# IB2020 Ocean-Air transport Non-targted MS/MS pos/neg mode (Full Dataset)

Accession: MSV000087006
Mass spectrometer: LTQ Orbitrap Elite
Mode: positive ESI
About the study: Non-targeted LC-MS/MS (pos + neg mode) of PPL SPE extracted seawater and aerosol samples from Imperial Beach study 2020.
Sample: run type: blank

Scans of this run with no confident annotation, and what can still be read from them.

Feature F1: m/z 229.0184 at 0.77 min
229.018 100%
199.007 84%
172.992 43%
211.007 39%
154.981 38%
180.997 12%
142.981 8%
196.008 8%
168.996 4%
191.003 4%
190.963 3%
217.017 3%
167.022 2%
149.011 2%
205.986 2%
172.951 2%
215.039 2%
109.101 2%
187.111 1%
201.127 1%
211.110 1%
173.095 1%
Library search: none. Formula: undetermined. Neutral losses: H2O to 211.007, CH2O to 199.007.

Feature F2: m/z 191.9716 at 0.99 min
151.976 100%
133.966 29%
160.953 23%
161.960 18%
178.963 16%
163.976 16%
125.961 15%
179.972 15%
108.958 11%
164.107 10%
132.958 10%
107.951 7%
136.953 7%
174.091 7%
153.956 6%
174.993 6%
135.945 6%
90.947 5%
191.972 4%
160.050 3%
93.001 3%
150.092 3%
Reads as inorganic or metal-containing ion.

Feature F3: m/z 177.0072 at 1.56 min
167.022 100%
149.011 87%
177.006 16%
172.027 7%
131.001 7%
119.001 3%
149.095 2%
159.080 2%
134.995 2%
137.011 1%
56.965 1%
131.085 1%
Reads as metal adduct ion.

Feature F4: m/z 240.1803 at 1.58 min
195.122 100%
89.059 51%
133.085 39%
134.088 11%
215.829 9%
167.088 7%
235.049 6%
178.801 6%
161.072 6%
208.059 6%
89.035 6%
Likely formula C10H22O5 ([M+NH4]+, ion C10H26NO5+). Class: Organooxygen compounds. This scan alone may not settle the call.
Annotated peaks: 89.059 C4H9O2+; 195.122 C8H19O5+
Chance of each structure for C10H22O5 [M+NH4]+: 0.39 3,6,9,12-Tetraoxatetradecan-1-ol, CCOCCOCCOCCOCCO; 0.61 none of these

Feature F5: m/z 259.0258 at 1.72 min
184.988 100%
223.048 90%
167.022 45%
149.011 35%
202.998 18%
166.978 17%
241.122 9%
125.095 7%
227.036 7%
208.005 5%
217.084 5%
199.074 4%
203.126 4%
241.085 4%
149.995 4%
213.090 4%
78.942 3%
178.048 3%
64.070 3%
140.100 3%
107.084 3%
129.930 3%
Reads as metal adduct ion.

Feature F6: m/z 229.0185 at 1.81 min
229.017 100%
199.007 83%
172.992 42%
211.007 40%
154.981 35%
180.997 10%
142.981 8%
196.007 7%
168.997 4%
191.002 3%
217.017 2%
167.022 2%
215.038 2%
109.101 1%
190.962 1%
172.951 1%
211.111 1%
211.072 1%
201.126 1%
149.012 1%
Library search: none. Formula: undetermined. Neutral losses: H2O to 211.007, CH2O to 199.007.

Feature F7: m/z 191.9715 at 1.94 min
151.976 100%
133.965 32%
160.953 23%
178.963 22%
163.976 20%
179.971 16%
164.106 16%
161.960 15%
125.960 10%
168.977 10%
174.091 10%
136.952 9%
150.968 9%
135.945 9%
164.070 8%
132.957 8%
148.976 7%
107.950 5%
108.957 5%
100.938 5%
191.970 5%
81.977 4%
Reads as inorganic or metal-containing ion.

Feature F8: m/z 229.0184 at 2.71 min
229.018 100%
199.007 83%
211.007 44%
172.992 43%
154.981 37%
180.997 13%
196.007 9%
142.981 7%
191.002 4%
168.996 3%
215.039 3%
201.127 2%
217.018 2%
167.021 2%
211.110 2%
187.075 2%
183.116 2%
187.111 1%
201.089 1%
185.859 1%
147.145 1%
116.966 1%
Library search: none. Candidate ion formulas, none certain: C11H11Cl2O+ (score 0.51, explains 46%). If right, neutral C11H10Cl2O, [M+H]+. Assuming C11H11Cl2O+: fragments: 211.007 C11H9Cl2+, 199.007 C10H9Cl2+, 191.002 C8H9Cl2O+, 172.992 C8H7Cl2+. Neutral losses: H2O to 211.007, CH2O to 199.007.

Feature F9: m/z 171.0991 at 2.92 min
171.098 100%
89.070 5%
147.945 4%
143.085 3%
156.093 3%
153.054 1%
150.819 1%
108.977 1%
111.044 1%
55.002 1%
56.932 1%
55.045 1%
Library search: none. Formula: undetermined. Fragments with one fitting formula: 111.044 C6H7O2+.

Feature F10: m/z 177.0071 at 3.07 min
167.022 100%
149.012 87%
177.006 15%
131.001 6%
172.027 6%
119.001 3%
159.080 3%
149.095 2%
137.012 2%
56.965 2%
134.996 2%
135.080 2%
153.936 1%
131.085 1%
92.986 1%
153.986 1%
Reads as metal adduct ion.

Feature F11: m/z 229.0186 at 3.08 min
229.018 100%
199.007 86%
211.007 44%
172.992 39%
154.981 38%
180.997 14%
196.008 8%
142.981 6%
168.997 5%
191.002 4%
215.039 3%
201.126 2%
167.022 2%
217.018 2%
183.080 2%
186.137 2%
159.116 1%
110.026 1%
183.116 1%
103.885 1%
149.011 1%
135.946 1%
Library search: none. Formula: undetermined. Neutral losses: H2O to 211.007, CH2O to 199.007.

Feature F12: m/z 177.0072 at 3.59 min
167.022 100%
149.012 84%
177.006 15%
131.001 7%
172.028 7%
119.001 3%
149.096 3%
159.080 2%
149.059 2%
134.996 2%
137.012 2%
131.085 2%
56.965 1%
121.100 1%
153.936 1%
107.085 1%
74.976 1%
Reads as metal adduct ion.

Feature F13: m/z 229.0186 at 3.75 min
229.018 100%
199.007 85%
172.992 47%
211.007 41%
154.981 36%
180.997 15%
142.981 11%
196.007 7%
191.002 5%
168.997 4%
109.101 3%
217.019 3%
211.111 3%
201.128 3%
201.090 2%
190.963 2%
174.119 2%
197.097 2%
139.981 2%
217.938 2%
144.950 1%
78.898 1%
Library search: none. Candidate ion formulas, none certain: C11H11Cl2O+ (score 0.38, explains 43%). Neutral losses: H2O to 211.007, CH2O to 199.007.

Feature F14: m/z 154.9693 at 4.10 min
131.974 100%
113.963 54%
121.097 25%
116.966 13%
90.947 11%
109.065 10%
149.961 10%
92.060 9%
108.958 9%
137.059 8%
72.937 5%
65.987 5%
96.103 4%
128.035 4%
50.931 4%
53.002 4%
Reads as inorganic or metal-containing ion.

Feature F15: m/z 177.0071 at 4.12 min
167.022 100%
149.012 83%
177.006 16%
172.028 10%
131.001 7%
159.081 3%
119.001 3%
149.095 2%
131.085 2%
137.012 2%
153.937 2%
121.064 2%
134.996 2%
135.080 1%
Reads as metal adduct ion.

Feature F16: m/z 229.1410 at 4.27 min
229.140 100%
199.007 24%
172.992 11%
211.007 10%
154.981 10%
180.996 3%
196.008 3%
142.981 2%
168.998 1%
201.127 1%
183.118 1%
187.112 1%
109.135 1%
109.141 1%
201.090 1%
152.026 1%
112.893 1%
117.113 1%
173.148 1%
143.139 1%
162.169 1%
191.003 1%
Composition C10H22NaO4+; not identified further. Another ion of the same compound would help confirm this.

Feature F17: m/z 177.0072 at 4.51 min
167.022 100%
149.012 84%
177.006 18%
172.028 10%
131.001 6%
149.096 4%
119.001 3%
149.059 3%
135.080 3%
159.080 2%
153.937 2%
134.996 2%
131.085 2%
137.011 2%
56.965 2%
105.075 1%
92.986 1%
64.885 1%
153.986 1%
Reads as metal adduct ion.

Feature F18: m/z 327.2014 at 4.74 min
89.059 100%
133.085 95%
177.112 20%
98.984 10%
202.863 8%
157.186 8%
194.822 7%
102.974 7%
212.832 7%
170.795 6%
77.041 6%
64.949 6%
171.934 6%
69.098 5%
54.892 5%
[M+H]+ of C14H30O8: heptaethylene glycol, OCCOCCOCCOCCOCCOCCOCCO. Class: Organooxygen compounds. This scan alone may not settle the call.
Annotated peaks: 89.059 C4H9O2+ from *CCOCCO; 133.085 C6H13O3+ from *CCOCCOCCO; 177.112 C8H17O4+ from *CCOCCOCCOCCO
Chance of each structure for C14H30O8 [M+H]+: 0.92 heptaethylene glycol, OCCOCCOCCOCCOCCOCCOCCO; 0.08 none of these

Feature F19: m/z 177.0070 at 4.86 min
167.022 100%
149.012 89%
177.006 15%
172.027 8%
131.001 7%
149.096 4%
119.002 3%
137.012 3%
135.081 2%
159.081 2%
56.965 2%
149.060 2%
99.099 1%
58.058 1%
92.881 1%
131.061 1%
Reads as metal adduct ion.

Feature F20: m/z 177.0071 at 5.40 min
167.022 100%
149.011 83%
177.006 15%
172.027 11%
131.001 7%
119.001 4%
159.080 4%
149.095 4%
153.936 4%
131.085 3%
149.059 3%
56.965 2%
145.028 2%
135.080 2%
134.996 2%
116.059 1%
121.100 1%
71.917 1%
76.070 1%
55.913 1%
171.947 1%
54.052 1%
Reads as metal adduct ion.

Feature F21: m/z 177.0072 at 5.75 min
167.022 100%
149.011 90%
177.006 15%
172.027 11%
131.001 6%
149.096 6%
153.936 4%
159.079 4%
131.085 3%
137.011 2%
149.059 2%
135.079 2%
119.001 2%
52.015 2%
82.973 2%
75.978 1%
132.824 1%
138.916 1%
Reads as metal adduct ion.

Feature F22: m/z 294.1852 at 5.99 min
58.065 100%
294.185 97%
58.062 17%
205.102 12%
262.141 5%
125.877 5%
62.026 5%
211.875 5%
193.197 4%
Best ion formula, uncertain: C20H24NO+. This scan alone may not settle the call.
Annotated peaks: 58.065 C3H8N+; 294.185 precursor
